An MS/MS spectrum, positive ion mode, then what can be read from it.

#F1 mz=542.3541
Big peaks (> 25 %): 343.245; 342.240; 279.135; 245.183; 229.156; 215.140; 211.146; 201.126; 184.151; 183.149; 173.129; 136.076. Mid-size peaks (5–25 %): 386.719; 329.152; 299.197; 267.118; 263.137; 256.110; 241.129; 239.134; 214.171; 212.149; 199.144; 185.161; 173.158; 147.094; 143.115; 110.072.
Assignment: Tentative composition C26H48N5O7+. Retention 4.8 min.
Peaks:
110.072: C5H8N3+
136.076: C8H10NO+
173.129: C8H17N2O2+
183.149: C10H19N2O+
199.144: C10H19N2O2+
214.171: C16H22+•
215.140: C10H19N2O3+
229.156: C11H21N2O3+
239.134: C7H19N4O5+
256.110: C16H16O3+•
279.135: C14H19N2O4+
299.197: C15H27N2O4+
342.240: C17H32N3O4+

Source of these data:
Organism: Homo sapiens
Acquired on: maXis
Study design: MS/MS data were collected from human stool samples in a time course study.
Material: stool
Method: maXis instrument, MS/MS
Study: Human Stool Study from Human Stool
MassIVE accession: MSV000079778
